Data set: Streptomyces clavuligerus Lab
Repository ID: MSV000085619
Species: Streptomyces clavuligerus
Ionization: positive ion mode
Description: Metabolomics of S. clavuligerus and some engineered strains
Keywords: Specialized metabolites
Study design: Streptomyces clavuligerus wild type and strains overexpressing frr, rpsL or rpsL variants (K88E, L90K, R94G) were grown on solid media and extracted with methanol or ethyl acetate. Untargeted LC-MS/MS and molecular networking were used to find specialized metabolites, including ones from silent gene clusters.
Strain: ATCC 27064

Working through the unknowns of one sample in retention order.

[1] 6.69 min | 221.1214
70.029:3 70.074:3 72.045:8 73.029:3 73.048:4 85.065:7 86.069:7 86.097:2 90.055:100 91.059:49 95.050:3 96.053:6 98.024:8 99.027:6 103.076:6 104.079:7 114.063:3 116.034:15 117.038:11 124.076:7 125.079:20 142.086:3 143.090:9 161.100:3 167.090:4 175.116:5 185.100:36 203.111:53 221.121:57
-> The ion is C9H18NO5+. What was isolated is the M+1 isotope of that ion.

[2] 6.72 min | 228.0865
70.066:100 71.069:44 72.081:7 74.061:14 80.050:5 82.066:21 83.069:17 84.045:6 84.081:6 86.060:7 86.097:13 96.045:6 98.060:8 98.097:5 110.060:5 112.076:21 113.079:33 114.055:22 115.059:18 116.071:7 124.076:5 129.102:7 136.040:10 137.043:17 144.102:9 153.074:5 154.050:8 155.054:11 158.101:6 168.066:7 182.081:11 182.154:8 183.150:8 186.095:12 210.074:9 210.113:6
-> Tentative composition C10H14NO5+.
Peaks: 70.066 C4H8N+ | 72.081 C4H10N+ | 74.061 C3H8NO+ | 80.050 C5H6N+ | 82.066 C5H8N+ | 84.045 C4H6NO+ | 84.081 C5H10N+ | 86.060 C4H8NO+ | 96.045 C5H6NO+ | 98.060 C5H8NO+ | 98.097 C6H12N+ | 110.060 C6H8NO+ | 112.076 C6H10NO+ | 114.055 C5H8NO2+ | 116.071 C5H10NO2+ | 124.076 C7H10NO+ | 136.040 C7H6NO2+ | 144.102 C7H14NO2+ | 154.050 C7H8NO3+ | 168.066 C8H10NO3+ | 182.081 C9H12NO3+

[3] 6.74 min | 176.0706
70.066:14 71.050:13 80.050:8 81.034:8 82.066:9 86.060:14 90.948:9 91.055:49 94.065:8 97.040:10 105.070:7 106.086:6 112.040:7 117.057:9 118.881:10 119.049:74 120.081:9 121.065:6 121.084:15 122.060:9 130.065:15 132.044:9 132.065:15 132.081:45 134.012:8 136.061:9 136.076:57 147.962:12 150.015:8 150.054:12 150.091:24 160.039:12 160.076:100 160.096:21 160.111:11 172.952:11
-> Likely formula C10H9NO2 ([M+H]+, ion C10H10NO2+).
Peaks: 71.050 C4H7O+ | 80.050 C5H6N+ | 81.034 C5H5O+ | 91.055 C7H7+ | 94.065 C6H8N+ | 105.070 C8H9+ | 112.040 C5H6NO2+ | 119.049 C8H7O+ | 120.081 C8H10N+ | 121.065 C8H9O+ | 122.060 C7H8NO+ | 130.065 C9H8N+ | 132.044 C8H6NO+ | 132.081 C9H10N+ | 150.054 C8H8NO2+ | 160.039 C9H6NO2+
